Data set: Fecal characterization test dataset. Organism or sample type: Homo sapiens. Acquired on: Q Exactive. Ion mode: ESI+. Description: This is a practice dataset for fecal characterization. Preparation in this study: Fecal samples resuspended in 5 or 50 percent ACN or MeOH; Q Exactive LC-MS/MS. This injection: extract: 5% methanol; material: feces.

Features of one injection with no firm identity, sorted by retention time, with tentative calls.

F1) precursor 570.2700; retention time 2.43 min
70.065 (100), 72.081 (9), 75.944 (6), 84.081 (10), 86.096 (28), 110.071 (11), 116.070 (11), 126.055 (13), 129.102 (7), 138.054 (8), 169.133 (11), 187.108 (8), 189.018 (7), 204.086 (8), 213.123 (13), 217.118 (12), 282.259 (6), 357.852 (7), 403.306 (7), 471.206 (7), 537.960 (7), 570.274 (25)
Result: Fragments with one fitting formula: 129.102 C6H13N2O+, 126.055 C6H8NO2+, 116.070 C5H10NO2+, 110.071 C5H8N3+, 86.096 C5H12N+, 84.081 C5H10N+, 72.081 C4H10N+, 70.065 C4H8N+. Often a marker: 86.096 (leucine or isoleucine immonium), 70.065 (proline immonium); isomers are possible.

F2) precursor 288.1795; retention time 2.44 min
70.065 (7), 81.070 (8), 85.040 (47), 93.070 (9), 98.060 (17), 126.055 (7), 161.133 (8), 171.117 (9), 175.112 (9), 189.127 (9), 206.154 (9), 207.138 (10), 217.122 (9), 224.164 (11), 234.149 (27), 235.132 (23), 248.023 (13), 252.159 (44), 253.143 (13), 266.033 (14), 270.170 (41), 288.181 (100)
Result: Best ion formula, uncertain: C14H26NO5+. Estimated probability 0.70.
Peak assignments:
- 288.181 = C14H26NO5+ precursor
- 270.170 = C14H24NO4+ (loss of H2O)
- 253.143 = C14H21O4+ (loss of H2O + NH3)
- 252.159 = C14H22NO3+ (loss of 2 H2O)
- 235.132 = C14H19O3+ (loss of 2 H2O + NH3)
- 234.149 = C14H20NO2+ (loss of 3 H2O)
- 224.164 = C13H22NO2+ (loss of CH2O2 + H2O)
- 217.122 = C14H17O2+ (loss of H9NO3)
- 207.138 = C13H19O2+ (loss of CH7NO3)
- 206.154 = C13H20NO+ (loss of CH6O4)
- 189.127 = C13H17O+ (loss of CH9NO4)
- 175.112 = C12H15O+ (loss of C2H11NO4)
- 171.117 = C13H15+ (loss of CH11NO5)
- 161.133 = C12H17+ (loss of C2H9NO5)
- 126.055 = C6H8NO2+ (loss of C8H18O3)
- 98.060 = C5H8NO+ (loss of C9H18O4)
- 93.070 = C7H9+ (loss of C7H17NO5)
- 81.070 = C6H9+
- 70.065 = C4H8N+

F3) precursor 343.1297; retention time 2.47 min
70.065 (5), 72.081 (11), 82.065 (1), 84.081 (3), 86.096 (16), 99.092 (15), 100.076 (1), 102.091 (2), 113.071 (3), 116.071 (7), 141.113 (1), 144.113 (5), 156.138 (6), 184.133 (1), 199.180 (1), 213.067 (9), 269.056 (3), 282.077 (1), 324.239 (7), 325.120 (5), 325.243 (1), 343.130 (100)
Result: Losses from the precursor: H2O to 325.120. Fragments with one fitting formula: 144.113 C6H14N3O+, 141.113 C6H13N4+, 116.071 C5H10NO2+, 113.071 C5H9N2O+, 102.091 C5H12NO+, 100.076 C5H10NO+, 99.092 C5H11N2+, 86.096 C5H12N+, 84.081 C5H10N+, 82.065 C5H8N+, 72.081 C4H10N+, 70.065 C4H8N+. Often a marker: 86.096 (leucine or isoleucine immonium), 84.081 (lysine or pipecolate immonium), 70.065 (proline immonium); isomers are possible.

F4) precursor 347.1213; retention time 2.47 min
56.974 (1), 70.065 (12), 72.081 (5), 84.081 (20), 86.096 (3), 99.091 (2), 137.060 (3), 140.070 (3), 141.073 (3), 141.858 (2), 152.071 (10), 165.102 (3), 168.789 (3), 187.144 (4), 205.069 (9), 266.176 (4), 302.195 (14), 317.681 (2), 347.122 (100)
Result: Likely Quinoxalinedione + 2Methyl +, Cc1cc2[nH]c(=O)c(=O)n(CC(O)C(O)C(O)CO)c2cc1C (C15H20N2O6, [M+Na]+). Class: Diazanaphthalenes. Another ion of the same compound would help confirm this. Estimated probability 0.76.
Peak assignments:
- 347.122 = C15H20N2NaO6+ precursor
- 205.069 = C6H14NaO6+ (loss of C9H6N2)
- 165.102 = C9H13N2O+ (loss of C6H7NaO5)
- 152.071 = C8H10NO2+ (loss of C7H10NNaO4)
- 140.070 = C7H10NO2+
- 137.060 = C8H9O2+
- 99.091 = C5H11N2+
- 86.096 = C5H12N+
- 84.081 = C5H10N+
- 72.081 = C4H10N+
- 70.065 = C4H8N+

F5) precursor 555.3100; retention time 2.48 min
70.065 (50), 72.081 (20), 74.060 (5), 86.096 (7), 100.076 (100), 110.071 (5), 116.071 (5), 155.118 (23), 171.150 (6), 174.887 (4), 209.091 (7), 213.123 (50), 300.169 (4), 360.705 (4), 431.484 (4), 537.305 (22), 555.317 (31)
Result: Fragments with one fitting formula: 155.118 C8H15N2O+, 110.071 C5H8N3+, 100.076 C5H10NO+, 86.096 C5H12N+, 72.081 C4H10N+, 70.065 C4H8N+. Often a marker: 70.065 (proline immonium); isomers are possible.

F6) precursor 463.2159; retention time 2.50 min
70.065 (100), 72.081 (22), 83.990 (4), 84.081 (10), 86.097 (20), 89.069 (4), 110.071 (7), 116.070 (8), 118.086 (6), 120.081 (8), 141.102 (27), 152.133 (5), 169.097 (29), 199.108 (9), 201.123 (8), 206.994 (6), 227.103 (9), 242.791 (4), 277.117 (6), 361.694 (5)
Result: Fragments with one fitting formula: 169.097 C8H13N2O2+, 141.102 C7H13N2O+, 120.081 C8H10N+, 118.086 C5H12NO2+, 116.070 C5H10NO2+, 110.071 C5H8N3+, 86.097 C5H12N+, 84.081 C5H10N+, 72.081 C4H10N+, 70.065 C4H8N+. Often a marker: 86.097 (leucine or isoleucine immonium), 70.065 (proline immonium); isomers are possible.

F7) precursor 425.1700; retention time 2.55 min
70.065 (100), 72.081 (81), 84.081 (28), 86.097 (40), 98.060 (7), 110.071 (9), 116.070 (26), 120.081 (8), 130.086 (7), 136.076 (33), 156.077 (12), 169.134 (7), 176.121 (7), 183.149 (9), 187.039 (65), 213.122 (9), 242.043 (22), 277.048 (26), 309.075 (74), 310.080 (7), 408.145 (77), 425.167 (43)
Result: Ion C23H25N2O6+, likely [M+H]+ of C23H24N2O6; structure open. This scan alone may not settle the call. Estimated probability 0.79.
Peak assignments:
- 425.167 = C23H25N2O6+ precursor
- 408.145 = C23H22NO6+ (loss of NH3)
- 309.075 = C18H13O5+ (loss of C5H12N2O)
- 277.048 = C17H9O4+ (loss of C6H16N2O2)
- 187.039 = C11H7O3+
- 169.134 = C9H17N2O+
- 136.076 = C8H10NO+
- 130.086 = C6H12NO2+
- 120.081 = C8H10N+
- 116.070 = C5H10NO2+
- 98.060 = C5H8NO+
- 86.097 = C5H12N+
- 84.081 = C5H10N+
- 72.081 = C4H10N+
- 70.065 = C4H8N+

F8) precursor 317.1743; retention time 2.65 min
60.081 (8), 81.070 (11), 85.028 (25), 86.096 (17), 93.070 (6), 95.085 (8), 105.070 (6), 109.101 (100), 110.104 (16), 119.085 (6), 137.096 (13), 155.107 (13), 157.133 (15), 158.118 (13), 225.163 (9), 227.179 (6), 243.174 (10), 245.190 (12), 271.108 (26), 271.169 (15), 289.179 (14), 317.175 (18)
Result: Losses from the precursor: CO to 289.179, CH2O2 to 271.169. Fragments with one fitting formula: 158.118 C8H16NO2+, 157.133 C8H17N2O+, 155.107 C9H15O2+, 137.096 C9H13O+, 119.085 C9H11+, 109.101 C8H13+, 105.070 C8H9+, 95.085 C7H11+, 93.070 C7H9+, 86.096 C5H12N+, 85.028 C4H5O2+, 81.070 C6H9+, 60.081 C3H10N+. Often a marker: 86.096 (leucine or isoleucine immonium), 85.028 (the acylcarnitine marker); isomers are possible.

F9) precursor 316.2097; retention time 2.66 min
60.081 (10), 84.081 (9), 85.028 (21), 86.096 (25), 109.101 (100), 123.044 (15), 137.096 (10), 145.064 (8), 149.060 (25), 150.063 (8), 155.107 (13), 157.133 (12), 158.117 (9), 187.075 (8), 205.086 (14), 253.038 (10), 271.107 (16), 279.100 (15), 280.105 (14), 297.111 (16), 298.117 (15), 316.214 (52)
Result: Fragments with one fitting formula: 158.117 C8H16NO2+, 157.133 C8H17N2O+, 109.101 C8H13+, 86.096 C5H12N+, 85.028 C4H5O2+, 84.081 C5H10N+, 60.081 C3H10N+. Often a marker: 86.096 (leucine or isoleucine immonium), 85.028 (the acylcarnitine marker); isomers are possible.

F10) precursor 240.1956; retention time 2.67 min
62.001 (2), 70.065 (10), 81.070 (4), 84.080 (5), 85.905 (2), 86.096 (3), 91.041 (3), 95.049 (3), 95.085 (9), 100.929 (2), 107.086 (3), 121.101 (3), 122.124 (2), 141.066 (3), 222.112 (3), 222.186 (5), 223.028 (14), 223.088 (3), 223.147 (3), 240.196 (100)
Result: Best ion formula, uncertain: C14H26NO2+. Estimated probability 0.75.
Peak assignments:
- 240.196 = C14H26NO2+ precursor
- 222.186 = C14H24NO+ (loss of H2O)
- 121.101 = C9H13+ (loss of C5H13NO2)
- 107.086 = C8H11+ (loss of C6H15NO2)
- 95.085 = C7H11+ (loss of C7H15NO2)
- 95.049 = C6H7O+ (loss of C8H19NO)
- 91.041 = C6H5N+•
- 86.096 = C5H12N+ (loss of C9H14O2)
- 84.080 = C5H10N+ (loss of C9H16O2)
- 81.070 = C6H9+ (loss of C8H17NO2)
- 70.065 = C4H8N+ (loss of C10H18O2)

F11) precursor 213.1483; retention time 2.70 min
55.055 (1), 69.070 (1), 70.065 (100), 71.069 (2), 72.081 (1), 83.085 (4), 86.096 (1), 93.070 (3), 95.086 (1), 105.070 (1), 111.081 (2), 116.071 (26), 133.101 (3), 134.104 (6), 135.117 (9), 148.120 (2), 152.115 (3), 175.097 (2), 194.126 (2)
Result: Fragments with one fitting formula: 135.117 C10H15+.

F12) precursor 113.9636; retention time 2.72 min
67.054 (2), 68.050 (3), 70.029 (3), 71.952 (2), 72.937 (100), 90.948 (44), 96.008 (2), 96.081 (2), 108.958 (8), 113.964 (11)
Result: Likely iron adduct ion: FeC2H4NO+. Estimated probability 0.97.

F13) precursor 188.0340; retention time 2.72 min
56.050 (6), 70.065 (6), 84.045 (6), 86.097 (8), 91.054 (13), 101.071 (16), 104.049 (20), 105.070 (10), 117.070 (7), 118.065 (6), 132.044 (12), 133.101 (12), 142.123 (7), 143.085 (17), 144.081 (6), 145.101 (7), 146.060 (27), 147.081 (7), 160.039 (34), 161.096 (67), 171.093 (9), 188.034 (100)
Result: Losses from the precursor: CO to 160.039.

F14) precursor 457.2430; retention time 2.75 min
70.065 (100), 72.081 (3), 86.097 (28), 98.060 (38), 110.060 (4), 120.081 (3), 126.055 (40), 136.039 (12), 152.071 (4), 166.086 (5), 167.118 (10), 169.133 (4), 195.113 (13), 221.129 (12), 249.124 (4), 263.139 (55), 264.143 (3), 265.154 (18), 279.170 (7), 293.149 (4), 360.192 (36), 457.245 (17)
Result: Ion C24H33N4O5+, likely [M+H]+ of C24H32N4O5; structure open. Class: Polypeptides. This scan alone may not settle the call. Estimated probability 0.87.
Peak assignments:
- 457.245 = C24H33N4O5+ precursor
- 360.192 = C19H26N3O4+ (loss of C5H7NO)
- 279.170 = C15H23N2O3+ (loss of C9H10N2O2)
- 265.154 = C14H21N2O3+ (loss of C10H12N2O2)
- 263.139 = C14H19N2O3+ (loss of C10H14N2O2)
- 221.129 = C12H17N2O2+
- 195.113 = C10H15N2O2+
- 167.118 = C9H15N2O+
- 166.086 = C9H12NO2+
- 136.039 = C7H6NO2+
- 126.055 = C6H8NO2+
- 110.060 = C6H8NO+
- 98.060 = C5H8NO+
- 86.097 = C5H12N+
- 70.065 = C4H8N+
Ranked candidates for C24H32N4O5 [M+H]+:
- O=C(O)C(Cc1ccccc1)NC(=O)C1CCCN1C(=O)C1CCCN1C(=O)C1CCCN1 (in silico) 0.18
- something else 0.82

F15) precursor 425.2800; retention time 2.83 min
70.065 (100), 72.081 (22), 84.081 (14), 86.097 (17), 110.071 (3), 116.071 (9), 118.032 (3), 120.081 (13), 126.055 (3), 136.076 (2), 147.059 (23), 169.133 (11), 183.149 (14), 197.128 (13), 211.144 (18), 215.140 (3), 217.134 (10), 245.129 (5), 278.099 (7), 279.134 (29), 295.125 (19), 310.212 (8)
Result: Fragments with one fitting formula: 169.133 C9H17N2O+, 120.081 C8H10N+, 116.071 C5H10NO2+, 86.097 C5H12N+, 84.081 C5H10N+, 72.081 C4H10N+, 70.065 C4H8N+. Often a marker: 86.097 (leucine or isoleucine immonium), 70.065 (proline immonium); isomers are possible. Tentative formulas, best first: C26H37N2O3+ (score 0.11, explains 71%).

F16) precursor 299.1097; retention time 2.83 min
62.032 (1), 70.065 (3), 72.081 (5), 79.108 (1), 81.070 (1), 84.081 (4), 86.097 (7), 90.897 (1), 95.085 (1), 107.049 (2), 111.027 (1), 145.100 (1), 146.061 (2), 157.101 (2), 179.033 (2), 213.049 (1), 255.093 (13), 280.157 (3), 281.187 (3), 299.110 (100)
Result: Fragments with one fitting formula: 157.101 C12H13+, 107.049 C7H7O+, 95.085 C7H11+, 86.097 C5H12N+, 84.081 C5H10N+, 81.070 C6H9+, 72.081 C4H10N+, 70.065 C4H8N+. Often a marker: 86.097 (leucine or isoleucine immonium), 84.081 (lysine or pipecolate immonium), 70.065 (proline immonium); isomers are possible.

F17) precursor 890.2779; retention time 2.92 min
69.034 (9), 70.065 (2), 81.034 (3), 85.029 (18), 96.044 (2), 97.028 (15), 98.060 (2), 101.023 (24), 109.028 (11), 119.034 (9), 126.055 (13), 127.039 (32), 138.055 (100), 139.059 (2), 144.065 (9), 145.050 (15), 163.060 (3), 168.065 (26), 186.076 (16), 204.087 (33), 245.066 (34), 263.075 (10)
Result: Fragments with one fitting formula: 168.065 C8H10NO3+, 145.050 C6H9O4+, 144.065 C6H10NO3+, 138.055 C7H8NO2+, 127.039 C6H7O3+, 126.055 C6H8NO2+, 119.034 C4H7O4+, 109.028 C6H5O2+, 101.023 C4H5O3+, 97.028 C5H5O2+, 85.029 C4H5O2+, 69.034 C4H5O+.

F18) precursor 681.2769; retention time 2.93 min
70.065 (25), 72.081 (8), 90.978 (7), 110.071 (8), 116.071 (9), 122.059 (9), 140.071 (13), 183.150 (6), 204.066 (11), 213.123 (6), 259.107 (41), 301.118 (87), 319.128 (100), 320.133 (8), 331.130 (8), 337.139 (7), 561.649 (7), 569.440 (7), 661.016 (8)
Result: Fragments with one fitting formula: 140.071 C7H10NO2+, 116.071 C5H10NO2+, 110.071 C5H8N3+, 72.081 C4H10N+, 70.065 C4H8N+. Often a marker: 70.065 (proline immonium); isomers are possible.

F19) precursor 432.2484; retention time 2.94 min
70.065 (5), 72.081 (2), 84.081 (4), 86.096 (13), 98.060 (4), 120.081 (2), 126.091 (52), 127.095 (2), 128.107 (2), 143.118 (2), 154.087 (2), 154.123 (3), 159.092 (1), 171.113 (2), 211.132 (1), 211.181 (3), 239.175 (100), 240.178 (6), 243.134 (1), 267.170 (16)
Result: Best ion formula, uncertain: C23H34N3O5+. Another ion of the same compound would help confirm this. Estimated probability 0.87.
Peak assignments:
- 267.170 = C14H23N2O3+ (loss of C9H11NO2)
- 239.175 = C13H23N2O2+ (loss of C10H11NO3)
- 126.091 = C7H12NO+
- 86.096 = C5H12N+
- 84.081 = C5H10N+
- 70.065 = C4H8N+

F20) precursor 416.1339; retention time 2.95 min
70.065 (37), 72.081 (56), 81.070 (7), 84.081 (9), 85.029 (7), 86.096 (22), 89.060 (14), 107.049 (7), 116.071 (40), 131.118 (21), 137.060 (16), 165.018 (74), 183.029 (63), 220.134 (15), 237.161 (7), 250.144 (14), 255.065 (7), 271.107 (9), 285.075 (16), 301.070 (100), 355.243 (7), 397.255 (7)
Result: Tentative formulas, best first: C21H22NO8+ (score 0.85, explains 86%). Under C21H22NO8+: fragment formulas: 301.070 C16H13O6+, 285.075 C16H13O5+, 255.065 C15H11O4+, 220.134 C13H18NO2+, 183.029 C8H7O5+, 165.018 C8H5O4+, 137.060 C8H9O2+, 107.049 C7H7O+, 89.060 C4H9O2+, 85.029 C4H5O2+, 81.070 C6H9+.

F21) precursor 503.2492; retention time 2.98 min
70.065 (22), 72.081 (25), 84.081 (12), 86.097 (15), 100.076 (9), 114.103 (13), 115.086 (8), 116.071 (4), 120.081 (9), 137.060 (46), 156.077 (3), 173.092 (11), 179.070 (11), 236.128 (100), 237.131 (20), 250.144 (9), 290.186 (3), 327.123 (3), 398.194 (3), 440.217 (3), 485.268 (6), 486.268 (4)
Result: Fragments with one fitting formula: 173.092 C7H13N2O3+, 120.081 C8H10N+, 115.086 C5H11N2O+, 114.103 C5H12N3+, 100.076 C5H10NO+, 86.097 C5H12N+, 84.081 C5H10N+, 72.081 C4H10N+, 70.065 C4H8N+. Often a marker: 70.065 (proline immonium); isomers are possible. Tentative formulas, best first: C25H35N4O7+ (score 0.12, explains 94%).

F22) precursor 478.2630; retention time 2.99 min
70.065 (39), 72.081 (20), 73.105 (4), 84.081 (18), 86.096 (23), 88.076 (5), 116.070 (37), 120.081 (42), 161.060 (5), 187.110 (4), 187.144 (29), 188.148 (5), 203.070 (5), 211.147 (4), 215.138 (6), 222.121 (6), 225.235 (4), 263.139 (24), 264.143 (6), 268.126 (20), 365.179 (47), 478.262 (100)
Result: Best ion formula, uncertain: C21H37N5NaO6+. Another ion of the same compound would help confirm this. Estimated probability 0.60.
Peak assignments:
- 478.262 = C21H37N5NaO6+ precursor
- 365.179 = C15H26N4NaO5+ (loss of C6H11NO)
- 263.139 = C14H19N2O3+
- 222.121 = C9H17N3NaO2+
- 215.138 = C10H19N2O3+
- 211.147 = C16H19+
- 203.070 = C12H11O3+
- 187.144 = C9H19N2O2+
- 187.110 = C11H16NaO+
- 161.060 = C10H9O2+
- 120.081 = C8H10N+
- 116.070 = C5H10NO2+
- 88.076 = C4H10NO+
- 86.096 = C5H12N+
- 84.081 = C5H10N+
- 72.081 = C4H10N+
- 70.065 = C4H8N+
